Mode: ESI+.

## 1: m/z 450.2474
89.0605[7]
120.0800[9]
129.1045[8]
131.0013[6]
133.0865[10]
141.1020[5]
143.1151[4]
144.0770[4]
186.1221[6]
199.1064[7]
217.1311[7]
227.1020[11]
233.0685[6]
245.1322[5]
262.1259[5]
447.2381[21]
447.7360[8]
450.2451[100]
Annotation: By mass alone: 141.1020 C7H13N2O+, 120.0800 C8H10N+. Formula: undetermined. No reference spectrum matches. It comes off at 4.3 min.

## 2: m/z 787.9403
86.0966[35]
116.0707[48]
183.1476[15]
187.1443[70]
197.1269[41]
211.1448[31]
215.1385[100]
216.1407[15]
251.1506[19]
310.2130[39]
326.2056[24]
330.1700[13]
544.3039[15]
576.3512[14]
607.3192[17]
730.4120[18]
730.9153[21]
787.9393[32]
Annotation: By mass alone: 116.0707 C5H10NO2+, 86.0966 C5H12N+. Formula: undetermined. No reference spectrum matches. It comes off at 4.8 min.

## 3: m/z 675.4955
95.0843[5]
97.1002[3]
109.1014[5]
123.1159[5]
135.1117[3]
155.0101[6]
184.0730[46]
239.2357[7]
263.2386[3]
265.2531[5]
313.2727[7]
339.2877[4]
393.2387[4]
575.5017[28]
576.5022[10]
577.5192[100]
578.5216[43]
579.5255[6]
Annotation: Precursor loses H3PO4 to 577.5192. By mass alone: 123.1159 C9H15+, 109.1014 C8H13+. Formula: undetermined. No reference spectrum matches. It comes off at 9.1 min.

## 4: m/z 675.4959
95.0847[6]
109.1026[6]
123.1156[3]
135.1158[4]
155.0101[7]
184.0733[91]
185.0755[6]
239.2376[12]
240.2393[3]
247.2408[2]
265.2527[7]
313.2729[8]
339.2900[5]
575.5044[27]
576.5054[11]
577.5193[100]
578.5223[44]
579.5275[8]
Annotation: Precursor loses H3PO4 to 577.5193. By mass alone: 95.0847 C7H11+. Formula: undetermined. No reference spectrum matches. It comes off at 10.3 min.

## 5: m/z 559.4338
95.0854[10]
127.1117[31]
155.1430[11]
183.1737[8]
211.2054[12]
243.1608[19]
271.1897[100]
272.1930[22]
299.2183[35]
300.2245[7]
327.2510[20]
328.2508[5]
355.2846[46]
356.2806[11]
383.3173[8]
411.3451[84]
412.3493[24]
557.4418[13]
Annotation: By mass alone: 155.1430 C10H19O+, 127.1117 C8H15O+, 95.0854 C7H11+. Formula: undetermined. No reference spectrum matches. It comes off at 10.8 min.

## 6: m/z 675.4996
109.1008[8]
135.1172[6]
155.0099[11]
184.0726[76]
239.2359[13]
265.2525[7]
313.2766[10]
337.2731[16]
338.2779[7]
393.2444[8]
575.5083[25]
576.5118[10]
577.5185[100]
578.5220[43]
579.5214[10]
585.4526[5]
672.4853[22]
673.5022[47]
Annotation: By mass alone: 135.1172 C10H15+, 109.1008 C8H13+. Formula: undetermined. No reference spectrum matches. It comes off at 11.0 min.

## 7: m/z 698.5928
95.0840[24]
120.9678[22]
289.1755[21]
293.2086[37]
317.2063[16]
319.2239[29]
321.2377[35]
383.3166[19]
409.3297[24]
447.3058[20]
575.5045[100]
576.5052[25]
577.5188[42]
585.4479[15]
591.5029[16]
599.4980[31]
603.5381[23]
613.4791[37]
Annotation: Formula: undetermined. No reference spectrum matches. It comes off at 11.6 min.

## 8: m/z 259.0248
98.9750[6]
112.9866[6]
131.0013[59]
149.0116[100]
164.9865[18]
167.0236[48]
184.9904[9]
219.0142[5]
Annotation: Reads as metal adduct ion. It comes off at 13.4 min.

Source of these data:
Source given for the study: food metagenome
Acquired on: maXis
Preparation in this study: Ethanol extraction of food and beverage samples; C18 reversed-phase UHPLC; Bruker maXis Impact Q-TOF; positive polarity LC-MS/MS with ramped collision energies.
Material: food and beverage
Method: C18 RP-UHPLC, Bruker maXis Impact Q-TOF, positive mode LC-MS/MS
Extract: ethanol
Title: Global Foodomics dataset 3500
MassIVE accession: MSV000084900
